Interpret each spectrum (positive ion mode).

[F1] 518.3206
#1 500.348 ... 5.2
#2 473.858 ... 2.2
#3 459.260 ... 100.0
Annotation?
Best ion formula, uncertain: C24H50NNaO7P+. This ion alone may not settle the call. Some main peaks are unassigned, so the spectrum may be mixed. Eluted at 5222 s. Collision energy 35.

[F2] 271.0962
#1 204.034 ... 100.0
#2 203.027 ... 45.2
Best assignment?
The ion is C16H15O4+. This scan alone may not settle the call. Some main peaks are unassigned, so the spectrum may be mixed. Eluted at 5224 s. Collision energy 35.

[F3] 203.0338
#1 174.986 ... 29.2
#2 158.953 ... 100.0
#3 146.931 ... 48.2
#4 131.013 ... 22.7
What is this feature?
Best ion formula, uncertain: C11H7O4+. Some main peaks are unassigned, so the spectrum may be mixed. Eluted at 5224 s. Collision energy 35.

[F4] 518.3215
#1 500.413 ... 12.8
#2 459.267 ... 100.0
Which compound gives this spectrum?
Best ion formula, uncertain: C24H50NNaO7P+. This ion alone may not settle the call. Some main peaks are unassigned, so the spectrum may be mixed. Eluted at 5224 s. Collision energy 35.

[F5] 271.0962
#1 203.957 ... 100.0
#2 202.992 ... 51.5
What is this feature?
The ion is C16H15O4+. This scan alone may not settle the call. Some main peaks are unassigned, so the spectrum may be mixed. Eluted at 5226 s. Collision energy 35.

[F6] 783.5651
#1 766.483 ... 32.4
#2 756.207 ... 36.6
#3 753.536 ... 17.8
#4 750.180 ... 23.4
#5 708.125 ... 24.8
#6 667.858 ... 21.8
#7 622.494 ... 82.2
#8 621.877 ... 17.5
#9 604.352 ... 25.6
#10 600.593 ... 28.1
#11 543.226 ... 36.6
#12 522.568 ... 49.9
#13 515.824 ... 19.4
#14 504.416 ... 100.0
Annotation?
A weak lead: PE 38:5, C43H76NO8P, [M+NH4]+. Some main peaks are unassigned, so the spectrum may be mixed. Eluted at 5226 s. Collision energy 35.

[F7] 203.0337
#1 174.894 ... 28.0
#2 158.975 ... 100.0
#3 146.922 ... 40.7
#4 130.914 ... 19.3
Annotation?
Reads as inorganic or metal-containing ion. (p = 0.65). Eluted at 5226 s. Collision energy 35.

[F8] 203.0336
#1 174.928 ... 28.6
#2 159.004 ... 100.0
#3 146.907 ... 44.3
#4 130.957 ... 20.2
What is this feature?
The ion is C11H7O4+. This scan alone may not settle the call. Some main peaks are unassigned, so the spectrum may be mixed. Eluted at 5228 s. Collision energy 35.

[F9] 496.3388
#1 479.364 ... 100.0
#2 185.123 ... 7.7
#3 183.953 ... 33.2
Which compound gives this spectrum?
Best ion formula, uncertain: C24H51NO7P+. This scan alone may not settle the call. Some main peaks are unassigned, so the spectrum may be mixed. Eluted at 5231 s. Collision energy 35.

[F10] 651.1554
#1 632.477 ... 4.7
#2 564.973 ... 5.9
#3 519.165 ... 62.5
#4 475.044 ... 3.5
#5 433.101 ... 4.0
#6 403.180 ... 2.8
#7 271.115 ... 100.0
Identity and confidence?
The ion is C29H31O17+. This scan alone may not settle the call. Some main peaks are unassigned, so the spectrum may be mixed. Eluted at 5231 s. Collision energy 35.

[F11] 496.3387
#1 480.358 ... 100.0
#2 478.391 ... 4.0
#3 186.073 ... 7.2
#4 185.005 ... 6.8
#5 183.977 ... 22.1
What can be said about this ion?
Best ion formula, uncertain: C24H51NO7P+. Some main peaks are unassigned, so the spectrum may be mixed. Eluted at 5233 s. Collision energy 35.

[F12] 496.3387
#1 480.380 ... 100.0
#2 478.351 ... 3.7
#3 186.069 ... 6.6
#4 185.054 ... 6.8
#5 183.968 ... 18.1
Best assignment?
Best ion formula, uncertain: C24H51NO7P+. This scan alone may not settle the call. Some main peaks are unassigned, so the spectrum may be mixed. Eluted at 5235 s. Collision energy 35.

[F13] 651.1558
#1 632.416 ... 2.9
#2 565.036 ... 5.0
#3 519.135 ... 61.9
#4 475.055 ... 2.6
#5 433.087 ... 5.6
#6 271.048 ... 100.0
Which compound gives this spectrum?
The ion is C29H31O17+. This scan alone may not settle the call. Some main peaks are unassigned, so the spectrum may be mixed. Eluted at 5236 s. Collision energy 35.

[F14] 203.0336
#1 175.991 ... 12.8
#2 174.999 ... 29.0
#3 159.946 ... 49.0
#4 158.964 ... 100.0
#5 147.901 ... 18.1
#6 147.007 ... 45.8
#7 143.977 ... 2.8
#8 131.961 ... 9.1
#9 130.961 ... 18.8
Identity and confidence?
The ion is C11H7O4+. This scan alone may not settle the call. Some main peaks are unassigned, so the spectrum may be mixed. Eluted at 5237 s. Collision energy 35.

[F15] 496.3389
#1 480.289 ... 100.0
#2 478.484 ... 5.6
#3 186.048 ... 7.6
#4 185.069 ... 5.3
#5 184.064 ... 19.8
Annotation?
Best ion formula, uncertain: C24H51NO7P+. Some main peaks are unassigned, so the spectrum may be mixed. Eluted at 5238 s. Collision energy 35.

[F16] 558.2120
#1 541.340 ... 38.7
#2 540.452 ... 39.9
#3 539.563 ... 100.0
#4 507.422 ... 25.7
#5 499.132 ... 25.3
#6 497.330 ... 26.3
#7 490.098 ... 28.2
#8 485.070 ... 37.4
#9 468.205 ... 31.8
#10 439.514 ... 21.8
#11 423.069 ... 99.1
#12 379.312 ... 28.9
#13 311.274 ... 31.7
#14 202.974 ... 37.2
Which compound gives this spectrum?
Best ion formula, uncertain: C32H32NO8+. This ion alone may not settle the call. Some main peaks are unassigned, so the spectrum may be mixed. Eluted at 5238 s. Collision energy 35.

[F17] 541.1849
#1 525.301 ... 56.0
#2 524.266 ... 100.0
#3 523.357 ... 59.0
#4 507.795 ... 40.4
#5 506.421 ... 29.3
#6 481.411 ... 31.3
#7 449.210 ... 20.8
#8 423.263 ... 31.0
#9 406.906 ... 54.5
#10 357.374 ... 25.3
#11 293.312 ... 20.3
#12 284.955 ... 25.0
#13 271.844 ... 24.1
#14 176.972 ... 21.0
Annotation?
Best ion formula, uncertain: C32H29O8+. This ion alone may not settle the call. Some main peaks are unassigned, so the spectrum may be mixed. Eluted at 5240 s. Collision energy 35.

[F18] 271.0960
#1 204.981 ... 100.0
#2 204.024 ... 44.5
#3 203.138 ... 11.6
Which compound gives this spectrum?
The ion is C16H15O4+. This scan alone may not settle the call. Some main peaks are unassigned, so the spectrum may be mixed. Eluted at 5240 s. Collision energy 35.

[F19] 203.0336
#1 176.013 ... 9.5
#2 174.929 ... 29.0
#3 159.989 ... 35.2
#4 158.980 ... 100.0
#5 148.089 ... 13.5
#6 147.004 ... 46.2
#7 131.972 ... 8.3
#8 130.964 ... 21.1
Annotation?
The ion is C11H7O4+. This scan alone may not settle the call. Some main peaks are unassigned, so the spectrum may be mixed. Eluted at 5241 s. Collision energy 35.

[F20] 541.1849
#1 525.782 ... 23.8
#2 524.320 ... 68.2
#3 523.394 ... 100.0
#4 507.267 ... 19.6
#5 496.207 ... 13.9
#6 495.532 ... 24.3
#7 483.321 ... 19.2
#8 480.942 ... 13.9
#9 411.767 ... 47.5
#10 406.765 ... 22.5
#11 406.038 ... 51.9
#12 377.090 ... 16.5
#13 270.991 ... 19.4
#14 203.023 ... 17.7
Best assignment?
Best ion formula, uncertain: C32H29O8+. This ion alone may not settle the call. Some main peaks are unassigned, so the spectrum may be mixed. Eluted at 5242 s. Collision energy 35.

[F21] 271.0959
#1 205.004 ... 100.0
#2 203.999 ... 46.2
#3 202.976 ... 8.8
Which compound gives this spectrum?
The ion is C16H15O4+. This scan alone may not settle the call. Some main peaks are unassigned, so the spectrum may be mixed. Eluted at 5245 s. Collision energy 35.

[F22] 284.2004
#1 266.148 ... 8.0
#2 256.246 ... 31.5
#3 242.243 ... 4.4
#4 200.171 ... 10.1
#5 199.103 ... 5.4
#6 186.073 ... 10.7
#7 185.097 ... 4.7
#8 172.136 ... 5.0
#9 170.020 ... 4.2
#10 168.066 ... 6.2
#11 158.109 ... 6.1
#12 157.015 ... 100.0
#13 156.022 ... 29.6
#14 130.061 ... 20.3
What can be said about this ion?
The ion is C19H26NO+. This scan alone may not settle the call. Some main peaks are unassigned, so the spectrum may be mixed. Eluted at 5246 s. Collision energy 35.

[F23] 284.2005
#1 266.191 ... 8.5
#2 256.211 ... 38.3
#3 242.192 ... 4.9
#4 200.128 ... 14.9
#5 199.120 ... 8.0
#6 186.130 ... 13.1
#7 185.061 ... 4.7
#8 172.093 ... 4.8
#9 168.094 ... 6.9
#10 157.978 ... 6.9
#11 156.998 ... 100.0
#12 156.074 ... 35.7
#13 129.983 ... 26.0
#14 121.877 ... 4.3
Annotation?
The ion is C19H26NO+. This scan alone may not settle the call. Some main peaks are unassigned, so the spectrum may be mixed. Eluted at 5248 s. Collision energy 35.

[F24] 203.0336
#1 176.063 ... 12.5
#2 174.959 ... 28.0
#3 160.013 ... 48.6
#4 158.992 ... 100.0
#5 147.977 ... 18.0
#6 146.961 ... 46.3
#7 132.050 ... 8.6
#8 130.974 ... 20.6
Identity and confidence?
The ion is C11H7O4+. This scan alone may not settle the call. Some main peaks are unassigned, so the spectrum may be mixed. Eluted at 5249 s. Collision energy 35.

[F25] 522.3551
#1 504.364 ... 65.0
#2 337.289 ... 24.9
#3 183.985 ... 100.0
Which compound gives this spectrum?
Best ion formula, uncertain: C26H53NO7P+. This scan alone may not settle the call. Some main peaks are unassigned, so the spectrum may be mixed. Eluted at 5251 s. Collision energy 35.

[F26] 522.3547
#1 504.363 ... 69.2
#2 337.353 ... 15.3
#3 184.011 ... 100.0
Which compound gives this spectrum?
Best ion formula, uncertain: C26H53NO7P+. This scan alone may not settle the call. Eluted at 5252 s. Collision energy 35.

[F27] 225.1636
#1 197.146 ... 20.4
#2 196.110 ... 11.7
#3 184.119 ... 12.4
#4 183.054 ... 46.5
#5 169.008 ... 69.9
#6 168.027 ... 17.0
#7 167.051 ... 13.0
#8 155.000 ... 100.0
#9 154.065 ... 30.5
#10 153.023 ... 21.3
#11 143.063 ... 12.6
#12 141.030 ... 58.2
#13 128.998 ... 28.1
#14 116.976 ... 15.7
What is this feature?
Not annotated. Eluted at 5255 s. Collision energy 35.

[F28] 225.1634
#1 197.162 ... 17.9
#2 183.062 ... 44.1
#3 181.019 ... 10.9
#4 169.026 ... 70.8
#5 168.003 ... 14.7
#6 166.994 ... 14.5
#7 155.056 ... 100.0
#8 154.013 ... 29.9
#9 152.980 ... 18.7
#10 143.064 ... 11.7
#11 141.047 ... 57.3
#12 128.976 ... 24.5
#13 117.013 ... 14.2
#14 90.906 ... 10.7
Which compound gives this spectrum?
Unknown. Eluted at 5256 s. Collision energy 35.

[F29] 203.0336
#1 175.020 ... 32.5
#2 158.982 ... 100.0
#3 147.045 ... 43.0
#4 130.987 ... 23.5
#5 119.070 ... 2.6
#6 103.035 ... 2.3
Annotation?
The ion is C11H7O4+. This scan alone may not settle the call. Some main peaks are unassigned, so the spectrum may be mixed. Eluted at 5260 s. Collision energy 35.

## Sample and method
Listed for the study as a whole: Petroselinum crispum, blank sample
Instrument: LTQ-FT (Thermo Fisher Scientific)
Sample: organism: Petroselinum crispum; tissue: shoot; treatment: greenhouse grown, 34S labeled; cultivar: Paramount
Study: LC-MS analysis of parsley
